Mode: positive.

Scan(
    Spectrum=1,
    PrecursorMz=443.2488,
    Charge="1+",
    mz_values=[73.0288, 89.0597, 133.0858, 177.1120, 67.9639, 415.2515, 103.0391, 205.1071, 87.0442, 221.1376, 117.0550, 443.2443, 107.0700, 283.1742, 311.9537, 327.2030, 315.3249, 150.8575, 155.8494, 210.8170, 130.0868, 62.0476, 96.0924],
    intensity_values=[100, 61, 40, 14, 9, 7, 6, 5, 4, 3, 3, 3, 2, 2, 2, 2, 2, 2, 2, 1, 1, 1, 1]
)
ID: Likely formula C19H38O11 ([M+H]+, ion C19H39O11+). Retention 7.1 min. Collision energy 30.
Assigned peaks: 443.2443 = C19H39O11+ precursor; 205.1071 = C9H17O5+; 177.1120 = C8H17O4+; 103.0391 = C4H7O3+; 89.0597 = C4H9O2+; 87.0442 = C4H7O2+; 73.0288 = C3H5O2+
Ranked candidates for C19H38O11 [M+H]+: O=COCCOCCOCCOCCOCCOCCOCCOCCOCCO (in silico) (17%); O=C(O)CCOCCOCCOCCOCCOCCOCCOCCOCCO (5%); none of these (78%)

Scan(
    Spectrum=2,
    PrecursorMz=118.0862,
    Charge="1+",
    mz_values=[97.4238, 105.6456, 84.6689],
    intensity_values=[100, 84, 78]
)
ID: Tentative composition C5H12NO2+. This scan alone may not settle the call. Some main peaks are unassigned, so the spectrum may be mixed. Retention 7.1 min. Collision energy 30.

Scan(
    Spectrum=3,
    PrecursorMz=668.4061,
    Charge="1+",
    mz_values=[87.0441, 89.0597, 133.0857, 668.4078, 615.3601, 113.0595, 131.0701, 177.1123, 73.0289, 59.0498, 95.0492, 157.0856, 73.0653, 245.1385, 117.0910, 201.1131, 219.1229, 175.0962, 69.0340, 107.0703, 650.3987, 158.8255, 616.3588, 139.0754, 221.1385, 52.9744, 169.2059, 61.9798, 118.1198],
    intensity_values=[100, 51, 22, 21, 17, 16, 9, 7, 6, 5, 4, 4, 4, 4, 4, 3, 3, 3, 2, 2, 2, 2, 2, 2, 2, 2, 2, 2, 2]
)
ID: Tentative composition C28H62NO16+. Another ion of the same compound would help confirm this. Retention 7.1 min. Collision energy 30.
Assigned peaks: 668.4078 = C28H62NO16+ precursor; 615.3601 = C28H55O14+ (2 H2O + NH3 lost); 177.1123 = C8H17O4+; 131.0701 = C6H11O3+; 113.0595 = C6H9O2+; 95.0492 = C6H7O+; 89.0597 = C4H9O2+; 87.0441 = C4H7O2+; 73.0289 = C3H5O2+; 59.0498 = C3H7O+

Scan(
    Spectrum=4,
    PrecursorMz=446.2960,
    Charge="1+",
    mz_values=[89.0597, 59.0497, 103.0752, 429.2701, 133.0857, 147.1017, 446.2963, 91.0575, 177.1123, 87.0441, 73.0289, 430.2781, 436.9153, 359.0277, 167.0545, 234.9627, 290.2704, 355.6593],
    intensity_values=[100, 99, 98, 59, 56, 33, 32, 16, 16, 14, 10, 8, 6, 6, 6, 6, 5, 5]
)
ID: Likely nonaethylene glycol monomethyl ether, COCCOCCOCCOCCOCCOCCOCCOCCOCCO (C19H40O10, [M+NH4]+). Retention 7.1 min. Collision energy 30.
Assigned peaks: 446.2963 = C19H44NO10+ precursor; 429.2701 = C19H41O10+ (NH3 lost); 177.1123 = C8H17O4+; 167.0545 = C5H11O6+; 147.1017 = C7H15O3+; 103.0752 = C5H11O2+; 89.0597 = C4H9O2+; 87.0441 = C4H7O2+; 73.0289 = C3H5O2+; 59.0497 = C3H7O+
Ranked candidates for C19H40O10 [M+NH4]+: nonaethylene glycol monomethyl ether, COCCOCCOCCOCCOCCOCCOCCOCCOCCO (73%); none of these (27%)

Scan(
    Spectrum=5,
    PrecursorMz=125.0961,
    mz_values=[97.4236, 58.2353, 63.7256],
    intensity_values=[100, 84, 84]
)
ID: Tentative composition C8H13O+. May be an in-source fragment. Some main peaks are unassigned, so the spectrum may be mixed. Retention 7.1 min. Collision energy 30.

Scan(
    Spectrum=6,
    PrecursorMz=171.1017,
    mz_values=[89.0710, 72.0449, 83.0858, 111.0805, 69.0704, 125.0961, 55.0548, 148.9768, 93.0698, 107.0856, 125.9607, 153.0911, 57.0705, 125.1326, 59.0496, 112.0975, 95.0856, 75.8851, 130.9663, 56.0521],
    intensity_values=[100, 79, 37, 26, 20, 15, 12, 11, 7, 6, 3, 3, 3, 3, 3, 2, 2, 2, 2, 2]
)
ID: Ion formula C9H15O3+; adduct and structure open. Another ion of the same compound would help confirm this. The spectrum may be mixed. Retention 7.0 min. Collision energy 30.

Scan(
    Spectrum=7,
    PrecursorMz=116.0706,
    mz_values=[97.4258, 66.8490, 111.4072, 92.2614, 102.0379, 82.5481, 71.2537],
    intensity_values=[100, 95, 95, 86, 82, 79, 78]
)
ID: Tentative composition C5H10NO2+. This scan alone may not settle the call. Some main peaks are unassigned, so the spectrum may be mixed. Retention 7.1 min. Collision energy 30.

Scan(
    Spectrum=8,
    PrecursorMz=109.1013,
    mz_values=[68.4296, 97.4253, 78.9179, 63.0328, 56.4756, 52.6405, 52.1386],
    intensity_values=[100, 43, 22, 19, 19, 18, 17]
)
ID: Tentative composition C8H13+. May be an in-source fragment. Some main peaks are unassigned, so the spectrum may be mixed. The spectrum may be mixed. Retention 7.2 min. Collision energy 30.

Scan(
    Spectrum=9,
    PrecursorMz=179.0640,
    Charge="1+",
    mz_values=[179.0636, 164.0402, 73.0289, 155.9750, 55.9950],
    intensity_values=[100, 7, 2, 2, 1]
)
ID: Tentative composition C9H11N2S+. Retention 7.2 min. Collision energy 30.
Assigned peaks: 179.0636 = C9H11N2S+ precursor; 164.0402 = C8H8N2S+•

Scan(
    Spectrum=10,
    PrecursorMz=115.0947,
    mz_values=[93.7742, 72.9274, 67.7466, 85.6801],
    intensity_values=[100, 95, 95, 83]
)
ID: Tentative composition C6H12NO+. The selected precursor is its M+1 isotope peak. Retention 7.1 min. Collision energy 30.

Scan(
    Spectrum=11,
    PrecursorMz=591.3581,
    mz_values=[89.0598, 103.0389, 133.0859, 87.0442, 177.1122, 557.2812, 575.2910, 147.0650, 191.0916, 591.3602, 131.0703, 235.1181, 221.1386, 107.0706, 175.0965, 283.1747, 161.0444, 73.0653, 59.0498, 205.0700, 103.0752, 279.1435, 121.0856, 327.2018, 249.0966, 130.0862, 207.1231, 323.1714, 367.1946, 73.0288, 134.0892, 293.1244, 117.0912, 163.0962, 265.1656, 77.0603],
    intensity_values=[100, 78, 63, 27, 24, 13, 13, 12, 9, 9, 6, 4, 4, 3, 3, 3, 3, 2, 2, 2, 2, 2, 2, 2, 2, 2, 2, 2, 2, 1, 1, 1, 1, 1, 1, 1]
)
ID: [M+H]+ of C26H54O14; best candidate, uncertain: HO-PEG13-OH, OCCOCCOCCOCCOCCOCCOCCOCCOCCOCCOCCOCCOCCO. Retention 7.1 min. Collision energy 30.
Assigned peaks: 591.3602 = C26H55O14+ precursor; 235.1181 = C10H19O6+; 221.1386 = C10H21O5+; 191.0916 = C8H15O5+; 177.1122 = C8H17O4+; 147.0650 = C6H11O4+; 131.0703 = C6H11O3+; 103.0389 = C4H7O3+; 89.0598 = C4H9O2+; 87.0442 = C4H7O2+
Ranked candidates for C26H54O14 [M+H]+: HO-PEG13-OH, OCCOCCOCCOCCOCCOCCOCCOCCOCCOCCOCCOCCOCCO (67%); none of these (33%)

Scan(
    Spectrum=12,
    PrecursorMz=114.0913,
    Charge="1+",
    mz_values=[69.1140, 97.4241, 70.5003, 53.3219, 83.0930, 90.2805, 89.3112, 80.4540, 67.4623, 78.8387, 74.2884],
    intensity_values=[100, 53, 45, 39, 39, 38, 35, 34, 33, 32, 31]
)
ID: Tentative composition C6H12NO+. This scan alone may not settle the call. Some main peaks are unassigned, so the spectrum may be mixed. Retention 7.0 min. Collision energy 30.

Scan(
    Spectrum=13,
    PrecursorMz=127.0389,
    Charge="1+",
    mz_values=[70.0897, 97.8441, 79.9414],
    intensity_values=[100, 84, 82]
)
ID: Tentative composition C6H7O3+. Another ion of the same compound would help confirm this. Some main peaks are unassigned, so the spectrum may be mixed. Retention 7.0 min. Collision energy 30.

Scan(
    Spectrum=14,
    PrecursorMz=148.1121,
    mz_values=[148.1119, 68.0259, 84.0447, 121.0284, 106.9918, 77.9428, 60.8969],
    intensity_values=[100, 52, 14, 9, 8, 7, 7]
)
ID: Ion formula C10H14N+; adduct and structure open. May be an in-source fragment. Retention 7.1 min. Collision energy 30.

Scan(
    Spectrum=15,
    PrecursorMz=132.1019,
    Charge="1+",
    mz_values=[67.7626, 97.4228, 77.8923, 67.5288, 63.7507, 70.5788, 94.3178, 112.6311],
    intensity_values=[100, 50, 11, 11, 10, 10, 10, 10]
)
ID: Ion formula C6H14NO2+; adduct and structure open. This scan alone may not settle the call. Some main peaks are unassigned, so the spectrum may be mixed. Retention 7.1 min. Collision energy 30.

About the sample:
MS platform: Thermo Scientific Q Exactive Plus
Repository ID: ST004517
